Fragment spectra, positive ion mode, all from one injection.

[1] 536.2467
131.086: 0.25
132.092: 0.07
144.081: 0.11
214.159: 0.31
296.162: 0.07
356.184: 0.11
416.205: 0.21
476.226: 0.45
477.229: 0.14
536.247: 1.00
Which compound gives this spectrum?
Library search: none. No confident formula. Mass differences fit C2H4O2 to 476.226, C6H12O6 to 356.184. Small ions: 144.081 C10H10N+, 131.086 C10H11+. RT 4.7 min.

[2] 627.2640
93.071: 0.14
105.070: 0.15 (C8H9+)
143.086: 0.25 (C11H11+)
157.102: 0.34 (C12H13+)
185.133: 0.51 (C14H17+)
245.158: 0.14
507.220: 0.25
567.242: 0.56 (C26H40NaO12+ (loss of C2H4O2))
568.244: 0.18
627.263: 1.00 (C28H44NaO14+ (precursor))
Annotation?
Ion formula probably C28H44NaO14+. Another ion of the same compound would help confirm this. (p = 0.74). RT 4.7 min.

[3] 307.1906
81.070: 0.51 (C6H9+)
83.049: 0.59 (C5H7O+)
93.070: 0.43 (C7H9+)
105.070: 0.39 (C8H9+)
107.086: 0.53 (C8H11+)
111.044: 0.94 (C6H7O2+ (loss of C12H20O2))
267.157: 1.00
289.180: 0.55 (C18H25O3+ (loss of H2O))
291.195: 0.40
307.194: 0.46 (C18H27O4+ (precursor))
Best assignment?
Composition C18H27O4+; not identified further. (p = 0.99). RT 4.7 min.

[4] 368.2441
81.070: 0.43 (C6H9+)
105.070: 0.45 (C8H9+)
107.086: 0.39 (C8H11+)
109.101: 0.31 (C8H13+)
133.101: 0.36 (C10H13+)
236.165: 0.34 (C14H22NO2+ (loss of C6H12O3))
274.216: 0.40 (C18H28NO+ (loss of C2H6O4))
275.205: 0.79
300.196: 0.34 (C19H26NO2+ (loss of CH8O3))
306.242: 1.00 (C19H32NO2+ (loss of CH2O3))
Best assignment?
Ion formula probably C20H34NO5+. (p = 0.86). RT 4.7 min.

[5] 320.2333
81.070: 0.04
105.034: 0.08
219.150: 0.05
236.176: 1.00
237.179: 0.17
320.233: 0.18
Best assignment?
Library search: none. Formula candidates: C18H30N3O2+, score 0.18. RT 4.7 min.

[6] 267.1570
81.071: 0.12 (C6H9+ (loss of C7H15NaO4))
93.071: 0.09 (C7H9+ (loss of C6H15NaO4))
95.086: 0.14 (C7H11+ (loss of C6H13NaO4))
107.087: 0.08
109.102: 0.10
123.118: 0.08
136.063: 0.08
154.052: 0.08
155.032: 0.45 (C5H8NaO4+ (loss of C8H16))
267.157: 1.00 (C13H24NaO4+ (precursor))
Which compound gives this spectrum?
Likely formula C13H24O4 ([M+Na]+, ion C13H24NaO4+). A better scan would help confirm this. (p = 0.84). RT 4.7 min.

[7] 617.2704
81.070: 0.11 (C6H9+)
93.071: 0.07 (C7H9+)
95.086: 0.10 (C7H11+)
109.103: 0.07
119.087: 0.06
121.103: 0.07
133.103: 0.08
283.019: 1.00 (C6H13NaO9P+)
284.027: 0.08
335.257: 0.16
Annotation?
A weak lead: LPI 18:3, C27H47O12P, [M+Na]+. (p = 0.62). RT 4.7 min.

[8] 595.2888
79.055: 0.10 (C6H7+)
81.070: 0.25 (C6H9+)
93.070: 0.15 (C7H9+)
95.086: 0.24 (C7H11+)
107.086: 0.09 (C8H11+)
109.101: 0.13 (C8H13+)
121.101: 0.11 (C9H13+)
135.117: 0.06 (C10H15+)
335.258: 1.00 (C21H35O3+)
336.262: 0.28
What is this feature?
Likely the lipid LPI 18:3 (C27H47O12P, [M+H]+). (p = 0.75). RT 4.7 min.

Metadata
Species: Zea mays
Instrument: Q-Exactive
Preparation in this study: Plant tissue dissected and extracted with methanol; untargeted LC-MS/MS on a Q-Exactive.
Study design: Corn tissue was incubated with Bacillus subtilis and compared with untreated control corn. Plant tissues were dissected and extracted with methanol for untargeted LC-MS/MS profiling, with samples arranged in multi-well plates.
Treatment: untreated control
Extract: methanol
Material: corn plant tissue
Data set: Corn-Bacillus Interaction V
